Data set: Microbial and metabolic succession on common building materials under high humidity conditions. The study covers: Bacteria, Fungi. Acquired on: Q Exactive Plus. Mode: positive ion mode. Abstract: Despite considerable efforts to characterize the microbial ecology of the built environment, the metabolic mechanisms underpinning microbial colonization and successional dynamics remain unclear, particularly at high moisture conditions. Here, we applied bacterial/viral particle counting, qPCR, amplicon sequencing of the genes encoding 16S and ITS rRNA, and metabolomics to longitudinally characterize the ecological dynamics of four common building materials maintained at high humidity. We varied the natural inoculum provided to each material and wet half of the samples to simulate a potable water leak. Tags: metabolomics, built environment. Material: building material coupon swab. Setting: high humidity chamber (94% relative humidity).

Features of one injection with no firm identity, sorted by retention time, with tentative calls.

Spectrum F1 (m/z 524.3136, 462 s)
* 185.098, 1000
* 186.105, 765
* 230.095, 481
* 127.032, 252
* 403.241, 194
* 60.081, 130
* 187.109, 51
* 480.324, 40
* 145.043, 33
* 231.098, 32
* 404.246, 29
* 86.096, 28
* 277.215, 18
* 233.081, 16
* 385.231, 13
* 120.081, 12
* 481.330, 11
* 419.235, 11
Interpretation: Low-mass fragments fit 60.081 C3H10N+. Ranked ion formulas (unconfirmed): C27H46N3O5S+ (score 0.41, explains 92%).

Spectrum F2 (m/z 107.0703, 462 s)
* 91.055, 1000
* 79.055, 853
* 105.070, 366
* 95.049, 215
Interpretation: Composition C4H11O3+; not identified further. This scan alone may not settle the call. Much of the strong signal is not assigned to this ion.

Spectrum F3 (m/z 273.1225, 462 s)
* 273.123, 1000 C15H17N2O3+ precursor
* 230.080, 312 C13H12NO3+ (C2H5N lost)
* 86.097, 190 C5H12N+
* 160.133, 113
* 214.086, 74 C13H12NO2+ (C2H5NO lost)
* 189.054, 38 C11H9O3+ (C4H8N2 lost)
* 256.093, 11
* 231.084, 11
* 69.070, 9
* 93.070, 9
* 199.180, 9
* 81.070, 8
* 117.070, 7
* 87.100, 7
* 105.070, 7
* 184.185, 6
* 111.044, 6
* 72.081, 6
Interpretation: Ion C15H17N2O3+, likely [M+H]+ of C15H16N2O3; structure open. (p = 0.70)

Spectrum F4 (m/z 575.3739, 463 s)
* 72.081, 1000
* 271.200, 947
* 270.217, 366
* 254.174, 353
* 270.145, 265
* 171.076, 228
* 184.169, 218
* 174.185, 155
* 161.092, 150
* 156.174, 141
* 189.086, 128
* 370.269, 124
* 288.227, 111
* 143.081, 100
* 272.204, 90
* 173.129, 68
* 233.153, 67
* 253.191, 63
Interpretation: Low-mass fragments fit 174.185 C10H24NO+, 173.129 C8H17N2O2+, 171.076 C7H11N2O3+, 161.092 C6H13N2O3+, 156.174 C10H22N+, 143.081 C6H11N2O2+, 72.081 C4H10N+. Ranked ion formulas (unconfirmed): C26H51N6O8+ (score 0.22, explains 97%).

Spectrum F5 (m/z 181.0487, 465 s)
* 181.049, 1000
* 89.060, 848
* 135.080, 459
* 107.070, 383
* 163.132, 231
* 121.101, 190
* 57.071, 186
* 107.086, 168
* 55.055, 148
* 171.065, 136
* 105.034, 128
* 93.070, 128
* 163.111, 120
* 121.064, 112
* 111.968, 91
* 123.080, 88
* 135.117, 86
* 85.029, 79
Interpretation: Tentative composition C9H9O4+.

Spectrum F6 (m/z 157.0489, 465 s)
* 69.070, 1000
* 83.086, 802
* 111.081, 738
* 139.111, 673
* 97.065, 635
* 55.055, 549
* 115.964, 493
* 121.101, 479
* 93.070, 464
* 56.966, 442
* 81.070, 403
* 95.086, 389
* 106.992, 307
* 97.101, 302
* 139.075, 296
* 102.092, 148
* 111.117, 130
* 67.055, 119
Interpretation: Tentative composition C7H9O4+. This scan alone may not settle the call. Much of the strong signal is not assigned to this ion.

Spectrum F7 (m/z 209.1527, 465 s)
* 167.070, 1000
* 69.034, 292 C4H5O+
* 181.086, 268
* 163.075, 249
* 209.154, 243 C13H21O2+ precursor
* 151.111, 242 C10H15O+ (C3H6O lost)
* 109.065, 223 C7H9O+
* 123.081, 201 C8H11O+ (C5H10O lost)
* 59.050, 194 C3H7O+
* 145.101, 187 C11H13+ (C2H8O2 lost)
* 93.070, 183 C7H9+
* 181.050, 182
* 133.101, 179 C10H13+ (C3H8O2 lost)
* 149.133, 169 C11H17+ (C2H4O2 lost)
* 99.044, 157 C5H7O2+
* 191.143, 150 C13H19O+ (H2O lost)
* 110.024, 148
* 149.096, 147 C10H13O+ (C3H8O lost)
Interpretation: Composition C13H21O2+; not identified further. (p = 1.00).
Ranked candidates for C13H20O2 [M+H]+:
CC(=O)C=CC12OC1(C)CCCC2(C)C, p=0.25
hydroxy-beta-ionone, CC(=O)C=CC1=C(C)CC(O)CC1(C)C, p=0.07
Nectriatone C, CC(=O)C=CC1(C)C(C)CCC(=O)C1C, p=0.05
something else, p=0.63

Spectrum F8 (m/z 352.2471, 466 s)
* 72.081, 1000 C4H10N+
* 118.086, 630 C5H12NO2+
* 228.159, 182 C12H22NO3+
* 234.157, 159
* 229.162, 68
* 73.085, 68
* 233.154, 60 C15H21O2+
* 119.090, 31
* 109.101, 19
* 55.055, 19
* 93.070, 18
* 189.164, 16
* 147.116, 16
* 74.060, 15
* 262.070, 15
* 105.006, 15
* 125.969, 14
* 64.057, 14
Interpretation: Ion C20H34NO4+, likely [M+H]+ of C20H33NO4; structure open. (p = 0.72)

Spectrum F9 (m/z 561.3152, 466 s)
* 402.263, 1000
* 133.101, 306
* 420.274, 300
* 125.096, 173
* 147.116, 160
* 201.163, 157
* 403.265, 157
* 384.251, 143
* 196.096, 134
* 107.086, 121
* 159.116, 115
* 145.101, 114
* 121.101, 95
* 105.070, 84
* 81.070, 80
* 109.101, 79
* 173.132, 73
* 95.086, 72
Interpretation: Ranked ion formulas (unconfirmed): C30H45N2O8+ (score 0.53, explains 95%). Assuming C30H45N2O8+: fragments: 420.274 C24H38NO5+, 402.263 C24H36NO4+, 201.163 C15H21+, 196.096 C10H14NO3+, 173.132 C13H17+, 159.116 C12H15+, 147.116 C11H15+, 145.101 C11H13+, 133.101 C10H13+, 125.096 C8H13O+, 121.101 C9H13+, 109.101 C8H13+, 107.086 C8H11+, 105.070 C8H9+, 95.086 C7H11+, 81.070 C6H9+.

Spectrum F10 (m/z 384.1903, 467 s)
* 121.101, 1000 C9H13+
* 294.195, 300 C19H24N3+ (C2H2O4 lost)
* 296.211, 193 C19H26N3+ (C2O4 lost)
* 176.118, 134 C10H14N3+
* 174.102, 113 C10H12N3+
* 95.061, 95 C5H7N2+
* 220.108, 92 C11H14N3O2+
* 340.200, 81 C20H26N3O2+ (CO2 lost)
* 122.104, 65
* 93.070, 57 C7H9+
* 185.132, 53 C14H17+
* 322.190, 49 C20H24N3O+ (CH2O3 lost)
* 105.070, 49 C8H9+
* 214.158, 46 C15H20N+
* 295.200, 44
* 188.118, 32
* 384.191, 31 C21H26N3O4+ precursor
* 297.214, 26
Interpretation: Tentative composition C21H26N3O4+. (p = 0.65)

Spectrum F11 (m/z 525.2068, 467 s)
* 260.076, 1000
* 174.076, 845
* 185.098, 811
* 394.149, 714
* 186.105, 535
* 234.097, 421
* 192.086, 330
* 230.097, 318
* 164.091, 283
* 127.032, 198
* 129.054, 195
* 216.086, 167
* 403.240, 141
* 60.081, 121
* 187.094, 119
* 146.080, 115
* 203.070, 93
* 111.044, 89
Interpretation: Low-mass fragments fit 146.080 C6H12NO3+, 129.054 C6H9O3+, 111.044 C6H7O2+, 60.081 C3H10N+.

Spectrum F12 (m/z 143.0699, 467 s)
* 97.101, 1000
* 87.044, 954 C4H7O2+ (C3H4O lost)
* 125.023, 836
* 115.039, 746 C5H7O3+ (C2H4 lost)
* 55.055, 548 C4H7+ (C3H4O3 lost)
* 79.018, 544 C5H3O+ (C2H8O2 lost)
* 84.960, 521
* 83.086, 395
* 125.096, 287
* 69.070, 222 C5H9+ (C2H2O3 lost)
* 97.029, 205 C5H5O2+ (C2H6O lost)
* 97.065, 201 C6H9O+ (CH2O2 lost)
* 120.023, 198
* 102.013, 184
* 107.086, 180
* 88.023, 172
* 70.013, 169
* 81.070, 156 C6H9+ (CH2O3 lost)
Interpretation: Ion C7H11O3+, likely [M+H]+ of C7H10O3; structure open. (p = 0.71)

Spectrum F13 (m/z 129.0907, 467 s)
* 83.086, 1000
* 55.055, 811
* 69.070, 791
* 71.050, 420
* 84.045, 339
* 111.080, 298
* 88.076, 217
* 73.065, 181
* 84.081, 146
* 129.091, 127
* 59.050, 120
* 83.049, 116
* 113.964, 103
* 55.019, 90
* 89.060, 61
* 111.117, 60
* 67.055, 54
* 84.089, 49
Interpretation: Mass differences fit H2O to 111.080, CH2O2 to 83.086, C2H6O to 83.049, C2H4O2 to 69.070. Low-mass fragments fit 111.080 C7H11O+, 89.060 C4H9O2+, 88.076 C4H10NO+, 84.081 C5H10N+, 84.045 C4H6NO+, 83.086 C6H11+, 83.049 C5H7O+, 73.065 C4H9O+, 71.050 C4H7O+, 69.070 C5H9+, 67.055 C5H7+, 59.050 C3H7O+, 55.055 C4H7+.

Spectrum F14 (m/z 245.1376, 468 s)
* 125.096, 1000 C8H13O+
* 141.054, 929 C7H9O3+
* 97.101, 794 C7H13+
* 171.101, 625 C9H15O3+ (C3H6O2 lost)
* 109.028, 601 C6H5O2+
* 245.137, 597 C12H21O5+ precursor
* 123.044, 546 C7H7O2+
* 213.075, 491
* 107.086, 423 C8H11+
* 171.065, 360 C8H11O4+ (C4H10O lost)
* 95.049, 349 C6H7O+
* 195.064, 344
* 227.090, 341
* 133.100, 311 C10H13+
* 127.039, 307 C6H7O3+
* 167.070, 285 C9H11O3+ (C3H10O2 lost)
* 227.126, 271
* 119.085, 268 C9H11+
Interpretation: Tentative composition C12H21O5+. (p = 0.78)

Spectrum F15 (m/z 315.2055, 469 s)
* 315.205, 1000 C19H27N2O2+ precursor
* 259.143, 158 C15H19N2O2+ (C4H8 lost)
* 300.182, 132 C18H24N2O2+•
* 242.177, 109 C16H22N2+•
* 91.054, 66 C7H7+
* 257.041, 35
* 92.058, 34
* 219.065, 32
* 149.023, 25
* 227.153, 24 C15H19N2+ (C4H8O2 lost)
* 255.111, 18
* 260.146, 17
* 150.026, 15
* 187.110, 15
* 233.080, 14
* 203.070, 13
* 301.186, 13
* 243.180, 12
Interpretation: Tentative composition C19H27N2O2+. (p = 0.65)

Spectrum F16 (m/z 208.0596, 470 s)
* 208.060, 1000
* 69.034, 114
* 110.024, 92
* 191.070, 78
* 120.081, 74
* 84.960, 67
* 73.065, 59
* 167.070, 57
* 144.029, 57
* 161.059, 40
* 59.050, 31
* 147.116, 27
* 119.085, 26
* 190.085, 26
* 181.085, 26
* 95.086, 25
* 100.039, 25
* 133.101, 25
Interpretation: Tentative composition C10H10NO4+.

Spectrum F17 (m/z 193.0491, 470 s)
* 147.044, 1000 C9H7O2+ (CH2O2 lost)
* 193.049, 771 C10H9O4+ precursor
* 175.038, 166 C10H7O3+ (H2O lost)
* 119.049, 104 C8H7O+ (C2H2O3 lost)
* 147.080, 93
* 59.050, 74
* 151.038, 61
* 129.090, 54
* 103.054, 53 C8H7+ (C2H2O4 lost)
* 105.070, 52 C8H9+ (C2O4 lost)
* 148.047, 48
* 147.116, 47
* 91.054, 47 C7H7+
* 133.064, 43
* 163.074, 43
* 133.101, 42
* 111.080, 40
* 175.075, 34
Interpretation: Ion C10H9O4+, likely [M+H]+ of C10H8O4; structure open. (p = 0.79)

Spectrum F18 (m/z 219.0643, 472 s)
* 175.039, 1000 C10H7O3+ (C2H4O lost)
* 189.090, 304
* 201.091, 216
* 159.116, 198
* 145.065, 186 C10H9O+ (C2H2O3 lost)
* 201.163, 170
* 191.143, 103
* 201.055, 98 C12H9O3+ (H2O lost)
* 159.044, 94 C10H7O2+ (C2H4O2 lost)
* 159.080, 93
* 152.057, 91
* 173.132, 86
* 219.067, 85 C12H11O4+ precursor
* 131.085, 84 C10H11+ (C2O4 lost)
* 173.059, 76 C11H9O2+ (CH2O2 lost)
* 176.041, 74
* 95.086, 69
* 107.086, 68
Interpretation: Ion C12H11O4+, likely [M+H]+ of C12H10O4; structure open. (p = 0.70)

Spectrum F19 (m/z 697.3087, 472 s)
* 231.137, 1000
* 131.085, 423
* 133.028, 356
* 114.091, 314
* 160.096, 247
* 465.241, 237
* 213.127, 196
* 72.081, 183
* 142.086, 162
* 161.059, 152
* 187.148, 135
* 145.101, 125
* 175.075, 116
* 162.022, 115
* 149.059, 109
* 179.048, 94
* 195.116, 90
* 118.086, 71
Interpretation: Low-mass fragments fit 145.101 C11H13+, 131.085 C10H11+, 118.086 C5H12NO2+, 114.091 C6H12NO+, 72.081 C4H10N+. Ranked ion formulas (unconfirmed): C40H45N2O9+ (score 0.13, explains 96%).

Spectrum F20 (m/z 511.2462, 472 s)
* 231.137, 1000 C15H19O2+
* 131.085, 483 C10H11+
* 133.028, 376 C8H5O2+
* 114.091, 271 C6H12NO+
* 161.059, 223 C10H9O2+
* 160.096, 198 C7H14NO3+
* 72.081, 196 C4H10N+
* 213.127, 174 C15H17O+
* 145.101, 158 C11H13+
* 465.241, 158 C24H37N2O5S+ (CH2O2 lost)
* 187.148, 141 C14H19+
* 142.086, 128 C7H12NO2+
* 175.075, 116 C11H11O2+
* 149.059, 112 C9H9O2+
* 511.246, 105 C25H39N2O7S+ precursor
* 232.141, 95
* 195.117, 80
* 147.044, 55 C9H7O2+
Interpretation: Ion C25H39N2O7S+, likely [M+H]+ of C25H38N2O7S; structure open. (p = 0.81)

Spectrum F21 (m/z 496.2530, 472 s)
* 107.049, 1000 C7H7O+
* 187.111, 282 C13H15O+
* 133.064, 201 C9H9O+
* 147.080, 96 C10H11O+
* 281.152, 85
* 108.053, 51
* 161.096, 50 C11H13O+
* 188.115, 28
* 121.065, 26
* 145.065, 15
* 282.156, 15
Interpretation: [M+NH4]+ of C25H34O9; a weak lead is OCC1OC(OC(CCc2ccc(O)cc2)CC(O)CCc2ccc(O)cc2)C(O)C(O)C1O or something close to it. (p = 0.52).
Ranked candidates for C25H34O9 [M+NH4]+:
OCC1OC(OC(CCc2ccc(O)cc2)CC(O)CCc2ccc(O)cc2)C(O)C(O)C1O, p=0.52
OCC1OC(OC(CCc2ccc(O)cc2)C(O)CCCc2ccc(O)cc2)C(O)C(O)C1O, p=0.06
something else, p=0.42

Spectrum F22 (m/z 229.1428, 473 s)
* 109.101, 1000 C8H13+
* 127.032, 828
* 186.105, 678
* 67.055, 501 C5H7+
* 229.143, 266 C12H21O4+ precursor
* 60.081, 254
* 155.106, 236 C9H15O2+ (C3H6O2 lost)
* 72.081, 176
* 95.086, 146 C7H11+
* 108.045, 117
* 119.086, 106 C9H11+
* 81.070, 105 C6H9+
* 201.090, 55
* 93.070, 53 C7H9+
* 173.117, 53 C9H17O3+ (C3H4O lost)
* 57.034, 49 C3H5O+
* 147.116, 48 C11H15+ (CH6O4 lost)
* 157.100, 46 C12H13+ (H8O4 lost)
Interpretation: Ion C12H21O4+, likely [M+H]+ of C12H20O4; structure open. (p = 0.89)

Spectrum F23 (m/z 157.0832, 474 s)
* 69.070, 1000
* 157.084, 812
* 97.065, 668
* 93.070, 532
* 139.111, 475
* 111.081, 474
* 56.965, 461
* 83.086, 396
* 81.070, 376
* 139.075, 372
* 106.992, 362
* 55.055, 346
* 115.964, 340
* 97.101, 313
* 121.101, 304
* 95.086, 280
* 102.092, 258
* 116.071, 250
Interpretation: Tentative composition C6H14NaO3+. This scan alone may not settle the call.

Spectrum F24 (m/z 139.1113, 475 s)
* 56.965, 1000
* 83.049, 933 C5H7O+ (C4H8 lost)
* 139.111, 908 C9H15O+ precursor
* 93.070, 707 C7H9+ (C2H6O lost)
* 121.101, 458 C9H13+ (H2O lost)
* 69.070, 364 C5H9+ (C4H6O lost)
* 95.086, 358 C7H11+ (C2H4O lost)
* 97.065, 337 C6H9O+ (C3H6 lost)
* 81.070, 334 C6H9+ (C3H6O lost)
* 79.055, 324 C6H7+ (C3H8O lost)
* 69.034, 226 C4H5O+ (C5H10 lost)
* 121.064, 177
* 122.060, 120
* 67.055, 111 C5H7+ (C4H8O lost)
* 98.985, 89
* 98.962, 83
* 116.972, 79
* 91.055, 73 C7H7+ (C2H8O lost)
Interpretation: Composition C9H15O+; not identified further. (p = 1.00)

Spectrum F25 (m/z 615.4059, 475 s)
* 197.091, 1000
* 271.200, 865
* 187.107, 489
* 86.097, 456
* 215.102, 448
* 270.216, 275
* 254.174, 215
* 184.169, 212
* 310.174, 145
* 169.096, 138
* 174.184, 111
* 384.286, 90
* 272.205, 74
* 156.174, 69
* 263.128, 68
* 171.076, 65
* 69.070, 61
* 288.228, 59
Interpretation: Low-mass fragments fit 171.076 C7H11N2O3+, 156.174 C10H22N+, 86.097 C5H12N+, 69.070 C5H9+.
